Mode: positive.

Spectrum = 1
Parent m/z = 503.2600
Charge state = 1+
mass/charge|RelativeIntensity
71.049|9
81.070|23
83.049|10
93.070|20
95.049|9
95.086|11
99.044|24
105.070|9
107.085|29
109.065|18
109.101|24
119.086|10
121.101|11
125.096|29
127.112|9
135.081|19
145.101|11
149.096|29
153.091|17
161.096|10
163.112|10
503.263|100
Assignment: Low-mass fragments fit 153.091 C9H13O2+, 149.096 C10H13O+, 145.101 C11H13+, 127.112 C8H15O+, 125.096 C8H13O+, 119.086 C9H11+, 109.101 C8H13+, 109.065 C7H9O+, 107.085 C8H11+, 105.070 C8H9+, 99.044 C5H7O2+, 95.086 C7H11+, 95.049 C6H7O+, 93.070 C7H9+, 83.049 C5H7O+, 81.070 C6H9+, 71.049 C4H7O+. Candidate ion formulas, none certain: C23H39N2O10+ (96% of fragment height). Retention time: 4.1 min.

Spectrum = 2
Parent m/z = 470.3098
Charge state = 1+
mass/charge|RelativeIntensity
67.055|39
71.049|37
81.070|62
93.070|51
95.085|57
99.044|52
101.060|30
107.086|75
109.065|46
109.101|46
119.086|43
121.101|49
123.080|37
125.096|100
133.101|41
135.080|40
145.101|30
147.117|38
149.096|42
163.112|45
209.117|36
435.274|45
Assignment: Likely formula C25H40O7 ([M+NH4]+, ion C25H44NO7+). Retention time: 5.2 min.
Peak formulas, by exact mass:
- 67.055 = C5H7+
- 71.049 = C4H7O+
- 81.070 = C6H9+
- 93.070 = C7H9+
- 95.085 = C7H11+
- 99.044 = C5H7O2+
- 101.060 = C5H9O2+
- 107.086 = C8H11+
- 109.065 = C7H9O+
- 109.101 = C8H13+
- 119.086 = C9H11+
- 125.096 = C8H13O+
- 133.101 = C10H13+
- 145.101 = C11H13+
- 147.117 = C11H15+
- 149.096 = C10H13O+
- 163.112 = C11H15O+
- 209.117 = C12H17O3+
- 435.274 = C25H39O6+ (H2O + NH3 lost)

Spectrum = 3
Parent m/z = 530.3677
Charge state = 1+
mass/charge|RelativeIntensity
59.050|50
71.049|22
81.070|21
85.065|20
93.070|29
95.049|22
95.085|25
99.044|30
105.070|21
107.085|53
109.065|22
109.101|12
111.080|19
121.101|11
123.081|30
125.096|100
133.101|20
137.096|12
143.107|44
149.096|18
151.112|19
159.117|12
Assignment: Likely formula C28H48O8 ([M+NH4]+, ion C28H52NO8+). Retention time: 4.9 min.
Peak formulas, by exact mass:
- 59.050 = C3H7O+
- 71.049 = C4H7O+
- 81.070 = C6H9+
- 85.065 = C5H9O+
- 93.070 = C7H9+
- 95.049 = C6H7O+
- 95.085 = C7H11+
- 99.044 = C5H7O2+
- 105.070 = C8H9+
- 107.085 = C8H11+
- 109.065 = C7H9O+
- 109.101 = C8H13+
- 111.080 = C7H11O+
- 125.096 = C8H13O+
- 133.101 = C10H13+
- 137.096 = C9H13O+
- 143.107 = C8H15O2+
- 149.096 = C10H13O+
- 151.112 = C10H15O+
- 159.117 = C12H15+

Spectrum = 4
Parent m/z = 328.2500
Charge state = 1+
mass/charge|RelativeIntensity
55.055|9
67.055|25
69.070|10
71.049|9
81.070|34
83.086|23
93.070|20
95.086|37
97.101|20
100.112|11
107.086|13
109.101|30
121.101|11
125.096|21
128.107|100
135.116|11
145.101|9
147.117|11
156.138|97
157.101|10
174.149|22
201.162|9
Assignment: Low-mass fragments fit 174.149 C9H20NO2+, 156.138 C9H18NO+, 128.107 C7H14NO+, 125.096 C8H13O+, 109.101 C8H13+, 107.086 C8H11+, 100.112 C6H14N+, 97.101 C7H13+, 95.086 C7H11+, 93.070 C7H9+, 83.086 C6H11+, 81.070 C6H9+, 71.049 C4H7O+, 69.070 C5H9+, 67.055 C5H7+, 55.055 C4H7+. Retention time: 6.2 min.

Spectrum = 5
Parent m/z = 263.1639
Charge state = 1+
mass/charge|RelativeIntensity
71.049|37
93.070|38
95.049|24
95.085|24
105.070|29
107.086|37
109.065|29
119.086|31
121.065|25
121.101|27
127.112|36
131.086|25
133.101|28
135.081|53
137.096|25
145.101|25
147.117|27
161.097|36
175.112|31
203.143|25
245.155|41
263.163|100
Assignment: Likely formula C16H22O3 ([M+H]+, ion C16H23O3+). Retention time: 3.9 min.
Peak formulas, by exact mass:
- 71.049 = C4H7O+
- 93.070 = C7H9+
- 95.049 = C6H7O+
- 95.085 = C7H11+
- 105.070 = C8H9+
- 107.086 = C8H11+
- 109.065 = C7H9O+
- 119.086 = C9H11+
- 121.065 = C8H9O+
- 127.112 = C8H15O+
- 131.086 = C10H11+
- 133.101 = C10H13+
- 137.096 = C9H13O+
- 145.101 = C11H13+
- 147.117 = C11H15+
- 161.097 = C11H13O+
- 175.112 = C12H15O+ (C4H8O2 lost)
- 203.143 = C14H19O+ (C2H4O2 lost)
- 263.163 = precursor

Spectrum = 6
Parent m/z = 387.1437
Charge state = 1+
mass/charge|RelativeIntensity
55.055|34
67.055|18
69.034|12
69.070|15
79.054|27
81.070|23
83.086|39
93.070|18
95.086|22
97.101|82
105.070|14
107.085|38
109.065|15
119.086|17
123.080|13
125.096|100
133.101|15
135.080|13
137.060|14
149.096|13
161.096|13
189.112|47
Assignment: Candidate ion formulas, none certain: C21H23O7+ (100% of fragment height). If C21H23O7+: fragment formulas: 189.112 C9H17O4+, 161.096 C11H13O+, 149.096 C10H13O+, 137.060 C8H9O2+, 133.101 C10H13+, 125.096 C8H13O+, 119.086 C9H11+, 109.065 C7H9O+, 107.085 C8H11+, 105.070 C8H9+, 97.101 C7H13+, 95.086 C7H11+, 93.070 C7H9+, 83.086 C6H11+, 81.070 C6H9+, 79.054 C6H7+, 69.070 C5H9+, 69.034 C4H5O+, 67.055 C5H7+, 55.055 C4H7+. Retention time: 4.9 min.

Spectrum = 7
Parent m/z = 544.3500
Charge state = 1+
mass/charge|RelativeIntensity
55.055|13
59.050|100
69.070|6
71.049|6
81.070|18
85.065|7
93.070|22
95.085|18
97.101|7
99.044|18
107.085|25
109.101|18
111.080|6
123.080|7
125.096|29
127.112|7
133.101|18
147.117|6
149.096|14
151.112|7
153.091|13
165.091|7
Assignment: Likely formula C28H46O9 ([M+NH4]+, ion C28H50NO9+). Retention time: 5.7 min.
Peak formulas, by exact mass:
- 55.055 = C4H7+
- 59.050 = C3H7O+
- 69.070 = C5H9+
- 71.049 = C4H7O+
- 81.070 = C6H9+
- 85.065 = C5H9O+
- 93.070 = C7H9+
- 95.085 = C7H11+
- 97.101 = C7H13+
- 99.044 = C5H7O2+
- 107.085 = C8H11+
- 109.101 = C8H13+
- 111.080 = C7H11O+
- 125.096 = C8H13O+
- 127.112 = C8H15O+
- 133.101 = C10H13+
- 147.117 = C11H15+
- 149.096 = C10H13O+
- 151.112 = C10H15O+
- 153.091 = C9H13O2+
- 165.091 = C10H13O2+

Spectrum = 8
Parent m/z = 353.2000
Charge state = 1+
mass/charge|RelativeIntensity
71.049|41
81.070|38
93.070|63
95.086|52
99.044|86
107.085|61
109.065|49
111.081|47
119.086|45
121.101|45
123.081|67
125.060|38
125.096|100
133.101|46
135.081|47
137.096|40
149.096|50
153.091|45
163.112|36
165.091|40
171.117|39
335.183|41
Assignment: Low-mass fragments fit 171.117 C13H15+, 163.112 C11H15O+, 153.091 C9H13O2+, 149.096 C10H13O+, 137.096 C9H13O+, 133.101 C10H13+, 125.096 C8H13O+, 125.060 C7H9O2+, 119.086 C9H11+, 111.081 C7H11O+, 109.065 C7H9O+, 107.085 C8H11+, 99.044 C5H7O2+, 95.086 C7H11+, 93.070 C7H9+, 81.070 C6H9+, 71.049 C4H7O+. Candidate ion formulas, none certain: C17H29N4O2S+ (96% of fragment height). Retention time: 3.9 min.

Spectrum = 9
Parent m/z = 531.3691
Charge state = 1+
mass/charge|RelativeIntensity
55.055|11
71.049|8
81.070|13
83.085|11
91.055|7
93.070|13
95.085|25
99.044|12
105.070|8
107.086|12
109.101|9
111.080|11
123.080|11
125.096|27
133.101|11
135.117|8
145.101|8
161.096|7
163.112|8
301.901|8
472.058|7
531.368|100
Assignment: Low-mass fragments fit 163.112 C11H15O+, 145.101 C11H13+, 135.117 C10H15+, 133.101 C10H13+, 125.096 C8H13O+, 111.080 C7H11O+, 109.101 C8H13+, 107.086 C8H11+, 105.070 C8H9+, 99.044 C5H7O2+, 95.085 C7H11+, 93.070 C7H9+, 91.055 C7H7+, 83.085 C6H11+, 81.070 C6H9+, 71.049 C4H7O+. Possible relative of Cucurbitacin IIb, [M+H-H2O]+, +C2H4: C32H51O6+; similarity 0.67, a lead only. Retention time: 6.3 min.

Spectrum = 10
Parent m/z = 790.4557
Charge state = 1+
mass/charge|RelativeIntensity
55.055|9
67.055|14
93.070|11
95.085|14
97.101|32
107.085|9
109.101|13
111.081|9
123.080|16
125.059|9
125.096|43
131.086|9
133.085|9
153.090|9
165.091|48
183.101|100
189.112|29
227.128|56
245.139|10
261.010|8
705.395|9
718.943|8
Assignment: Low-mass fragments fit 165.091 C10H13O2+, 131.086 C10H11+, 125.096 C8H13O+, 125.059 C7H9O2+, 111.081 C7H11O+, 109.101 C8H13+, 107.085 C8H11+, 97.101 C7H13+, 95.085 C7H11+, 93.070 C7H9+, 67.055 C5H7+. Retention time: 6.5 min.

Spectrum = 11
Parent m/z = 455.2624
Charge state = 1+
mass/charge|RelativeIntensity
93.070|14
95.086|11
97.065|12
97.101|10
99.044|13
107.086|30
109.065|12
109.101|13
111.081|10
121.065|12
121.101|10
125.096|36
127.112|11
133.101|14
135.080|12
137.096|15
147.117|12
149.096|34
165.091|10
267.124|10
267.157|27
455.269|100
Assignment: Low-mass fragments fit 149.096 C10H13O+, 147.117 C11H15+, 137.096 C9H13O+, 133.101 C10H13+, 127.112 C8H15O+, 125.096 C8H13O+, 121.065 C8H9O+, 111.081 C7H11O+, 109.101 C8H13+, 109.065 C7H9O+, 107.086 C8H11+, 99.044 C5H7O2+, 97.101 C7H13+, 97.065 C6H9O+, 95.086 C7H11+, 93.070 C7H9+. Candidate ion formulas, none certain: C24H39O8+ (89% of fragment height). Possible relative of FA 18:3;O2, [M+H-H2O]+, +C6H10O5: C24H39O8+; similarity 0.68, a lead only. Retention time: 3.9 min.

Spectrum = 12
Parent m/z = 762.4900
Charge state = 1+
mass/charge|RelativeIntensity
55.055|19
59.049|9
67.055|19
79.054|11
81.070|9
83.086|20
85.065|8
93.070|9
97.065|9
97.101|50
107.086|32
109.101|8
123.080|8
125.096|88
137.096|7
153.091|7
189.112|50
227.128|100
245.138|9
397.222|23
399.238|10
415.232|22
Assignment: Low-mass fragments fit 137.096 C9H13O+, 125.096 C8H13O+, 109.101 C8H13+, 107.086 C8H11+, 97.101 C7H13+, 97.065 C6H9O+, 93.070 C7H9+, 85.065 C5H9O+, 83.086 C6H11+, 81.070 C6H9+, 79.054 C6H7+, 67.055 C5H7+, 59.049 C3H7O+, 55.055 C4H7+. Retention time: 6.0 min.

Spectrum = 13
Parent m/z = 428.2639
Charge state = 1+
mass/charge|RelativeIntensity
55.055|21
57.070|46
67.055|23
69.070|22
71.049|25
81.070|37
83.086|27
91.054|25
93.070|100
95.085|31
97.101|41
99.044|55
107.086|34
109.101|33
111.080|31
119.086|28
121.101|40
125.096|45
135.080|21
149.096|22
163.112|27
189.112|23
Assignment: Likely formula C22H34O7 ([M+NH4]+, ion C22H38NO7+). Retention time: 5.9 min.
Peak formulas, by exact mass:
- 55.055 = C4H7+
- 57.070 = C4H9+
- 67.055 = C5H7+
- 69.070 = C5H9+
- 71.049 = C4H7O+
- 81.070 = C6H9+
- 83.086 = C6H11+
- 91.054 = C7H7+
- 93.070 = C7H9+
- 95.085 = C7H11+
- 97.101 = C7H13+
- 99.044 = C5H7O2+
- 107.086 = C8H11+
- 109.101 = C8H13+
- 111.080 = C7H11O+
- 119.086 = C9H11+
- 125.096 = C8H13O+
- 149.096 = C10H13O+
- 163.112 = C11H15O+
- 189.112 = C9H17O4+
Candidates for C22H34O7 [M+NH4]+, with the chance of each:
- Botcinin K, CCCCCC=CC(=O)OC1C(C)C2OC(=O)C(C)C(O)C2(C)OC1(C)C(C)=O, p=6%
- Forskolin, C=CC1(C)CC(=O)C2(O)C(C)(O1)C(OC(C)=O)C(O)C1C(C)(C)CCC(O)C12C, p=4%
- not listed, p=90%

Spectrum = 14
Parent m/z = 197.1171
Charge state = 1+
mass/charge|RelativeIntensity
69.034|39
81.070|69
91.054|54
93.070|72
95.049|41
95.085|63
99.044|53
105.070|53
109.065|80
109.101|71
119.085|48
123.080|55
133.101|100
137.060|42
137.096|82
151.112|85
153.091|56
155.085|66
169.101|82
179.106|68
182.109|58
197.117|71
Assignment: Likely formula C11H16O3 ([M+H]+, ion C11H17O3+). Retention time: 4.8 min.
Peak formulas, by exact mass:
- 69.034 = C4H5O+
- 81.070 = C6H9+
- 91.054 = C7H7+
- 93.070 = C7H9+
- 95.049 = C6H7O+
- 95.085 = C7H11+
- 99.044 = C5H7O2+ (C6H10O lost)
- 105.070 = C8H9+ (C3H8O3 lost)
- 109.065 = C7H9O+ (C4H8O2 lost)
- 109.101 = C8H13+ (C3H4O3 lost)
- 119.085 = C9H11+ (C2H6O3 lost)
- 133.101 = C10H13+ (CH2O2 + H2O lost)
- 137.060 = C8H9O2+ (C3H8O lost)
- 137.096 = C9H13O+ (C2H4O2 lost)
- 151.112 = C10H15O+ (CH2O2 lost)
- 153.091 = C9H13O2+ (C2H4O lost)
- 179.106 = C11H15O2+ (H2O lost)
- 197.117 = precursor

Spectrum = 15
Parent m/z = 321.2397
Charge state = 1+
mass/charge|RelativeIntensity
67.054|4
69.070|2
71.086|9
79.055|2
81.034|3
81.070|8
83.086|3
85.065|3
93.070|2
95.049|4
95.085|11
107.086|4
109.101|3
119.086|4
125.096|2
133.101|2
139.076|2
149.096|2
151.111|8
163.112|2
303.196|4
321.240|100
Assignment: Best ion formula, uncertain: C18H34NaO3+. This ion alone may not settle the call. Retention time: 7.1 min.
Peak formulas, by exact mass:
- 67.054 = C5H7+
- 69.070 = C5H9+
- 71.086 = C5H11+
- 79.055 = C6H7+
- 81.034 = C5H5O+
- 81.070 = C6H9+
- 83.086 = C6H11+
- 85.065 = C5H9O+
- 93.070 = C7H9+
- 95.049 = C6H7O+
- 95.085 = C7H11+
- 107.086 = C8H11+
- 109.101 = C8H13+
- 119.086 = C9H11+
- 125.096 = C8H13O+
- 133.101 = C10H13+
- 139.076 = C8H11O2+
- 149.096 = C10H13O+
- 151.111 = C10H15O+
- 163.112 = C11H15O+
- 321.240 = precursor

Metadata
Organism: Homo sapiens
Mass spectrometer: Q Exactive
Time: visit 1
Treatment: sleep restriction/sleep loss
Extract: ethanol-water (9:1)
Method: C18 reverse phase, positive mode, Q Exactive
Material: stool
Project: ONR Primary - Stool
